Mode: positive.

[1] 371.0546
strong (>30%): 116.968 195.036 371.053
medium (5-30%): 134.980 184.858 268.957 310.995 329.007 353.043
Reads as metal adduct ion. Observed at 3.7 min.

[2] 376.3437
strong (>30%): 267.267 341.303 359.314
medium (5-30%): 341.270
Likely formula C21H42O4 ([M+NH4]+, ion C21H46NO4+). Class: Glycerolipids. Observed at 3.7 min.
Fragment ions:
m/z 267.267 C18H35O+
m/z 359.314 C21H43O4+ loss of NH3

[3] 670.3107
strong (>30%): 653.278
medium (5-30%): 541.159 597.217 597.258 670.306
Candidate ion formulas, none certain: C32H48NO14+ (93% of fragment height). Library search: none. Observed at 3.7 min.

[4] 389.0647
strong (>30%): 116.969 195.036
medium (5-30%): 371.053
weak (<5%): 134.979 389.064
The ion at 195.036 would be the monomer if this is a proton-bound dimer. Losses from the precursor: H2O to 371.053. No confident formula. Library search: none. Observed at 3.7 min.

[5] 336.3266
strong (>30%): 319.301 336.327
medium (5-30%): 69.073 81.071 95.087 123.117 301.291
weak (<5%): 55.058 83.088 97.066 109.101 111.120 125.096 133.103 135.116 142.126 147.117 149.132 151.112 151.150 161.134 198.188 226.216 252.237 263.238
Tentative composition C22H42NO+. Observed at 3.8 min.
Fragment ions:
m/z 109.101 C8H13+
m/z 123.117 C9H15+
m/z 125.096 C8H13O+
m/z 135.116 C10H15+
m/z 147.117 C11H15+
m/z 149.132 C11H17+
m/z 151.112 C10H15O+
m/z 226.216 C14H28NO+
m/z 263.238 C18H31O+ loss of C4H11N
m/z 301.291 C22H37+ loss of H2O + NH3
m/z 319.301 C22H39O+ loss of NH3
m/z 336.327 precursor

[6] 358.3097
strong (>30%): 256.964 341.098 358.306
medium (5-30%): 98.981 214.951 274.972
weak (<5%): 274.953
Tentative composition C22H41NNaO+. This ion alone may not settle the call. Much of the strong signal is not assigned to this ion. Observed at 3.9 min.

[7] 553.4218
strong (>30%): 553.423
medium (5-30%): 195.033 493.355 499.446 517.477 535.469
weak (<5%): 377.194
Tentative composition C31H57N2O6+. This ion alone may not settle the call. Observed at 3.9 min.

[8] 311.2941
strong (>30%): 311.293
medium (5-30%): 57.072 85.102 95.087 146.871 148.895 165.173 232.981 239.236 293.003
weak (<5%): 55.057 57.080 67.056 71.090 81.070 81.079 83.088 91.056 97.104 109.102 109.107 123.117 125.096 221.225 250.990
Composition C20H39O2+; not identified further. A better scan would help confirm this. Observed at 3.9 min.

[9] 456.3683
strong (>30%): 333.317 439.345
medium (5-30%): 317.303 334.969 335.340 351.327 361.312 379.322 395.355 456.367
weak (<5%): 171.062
Tentative composition C26H50NO5+. Observed at 4.0 min.
Fragment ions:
m/z 333.317 C23H41O+
m/z 351.327 C23H43O2+
m/z 361.312 C24H41O2+ loss of C2H9NO3
m/z 379.322 C24H43O3+ loss of C2H7NO2
m/z 395.355 C25H47O3+ loss of CH3NO2
m/z 439.345 C26H47O5+ loss of NH3
m/z 456.367 precursor
Possible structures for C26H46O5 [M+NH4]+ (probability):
CCCCCCCCCCCCCCCCCC=C1CC(CO)(COC(C)=O)OC1=O (0.17)
not listed (0.83)

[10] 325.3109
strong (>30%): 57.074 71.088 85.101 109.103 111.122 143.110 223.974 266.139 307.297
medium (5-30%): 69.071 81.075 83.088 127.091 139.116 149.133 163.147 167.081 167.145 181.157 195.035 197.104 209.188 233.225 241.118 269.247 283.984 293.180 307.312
Low-mass fragments fit 85.101 C6H13+. No confident formula. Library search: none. Observed at 4.0 min.

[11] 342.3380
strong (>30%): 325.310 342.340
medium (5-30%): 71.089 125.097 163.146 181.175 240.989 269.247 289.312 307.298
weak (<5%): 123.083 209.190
Candidate ion formulas, none certain: C21H44NO2+ (41% of fragment height). The first would be C21H43NO2 as [M+H]+. Under C21H44NO2+: main product ions: 325.310 C21H41O2+, 269.247 C17H33O2+, 125.097 C8H13O+. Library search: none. Observed at 4.1 min.

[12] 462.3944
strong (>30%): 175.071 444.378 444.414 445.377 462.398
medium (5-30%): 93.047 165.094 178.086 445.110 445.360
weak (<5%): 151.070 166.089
Composition C29H52NO3+; not identified further. A better scan would help confirm this. Observed at 4.1 min.

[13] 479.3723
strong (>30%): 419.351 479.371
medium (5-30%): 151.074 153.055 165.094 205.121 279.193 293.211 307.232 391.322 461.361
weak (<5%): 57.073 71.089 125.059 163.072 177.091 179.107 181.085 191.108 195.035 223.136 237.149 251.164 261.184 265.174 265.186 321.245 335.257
Likely formula C29H50O5 ([M+H]+, ion C29H51O5+). Observed at 4.1 min.
Fragment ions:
m/z 125.059 C7H9O2+
m/z 153.055 C8H9O3+
m/z 177.091 C11H13O2+
m/z 179.107 C11H15O2+
m/z 191.108 C12H15O2+
m/z 237.149 C14H21O3+
m/z 251.164 C15H23O3+
m/z 261.184 C17H25O2+
m/z 293.211 C18H29O3+
m/z 335.257 C21H35O3+
m/z 391.322 C25H43O3+ loss of C4H8O2
m/z 419.351 C27H47O3+ loss of C2H4O2
m/z 461.361 C29H49O4+ loss of H2O
m/z 479.371 precursor

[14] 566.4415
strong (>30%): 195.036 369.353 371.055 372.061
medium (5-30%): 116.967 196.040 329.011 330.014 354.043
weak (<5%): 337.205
Tentative composition C33H60NO6+. A better scan would help confirm this. Much of the strong signal is not assigned to this ion. Observed at 4.2 min.

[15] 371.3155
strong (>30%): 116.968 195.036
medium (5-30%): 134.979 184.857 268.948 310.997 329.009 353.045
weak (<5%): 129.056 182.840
Composition C22H43O4+; not identified further. A better scan would help confirm this. Much of the strong signal is not assigned to this ion. Observed at 4.2 min.

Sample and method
Species named by the depositors: Homo sapiens/Rattus norvegicus
Method: QTOF positive mode
Project: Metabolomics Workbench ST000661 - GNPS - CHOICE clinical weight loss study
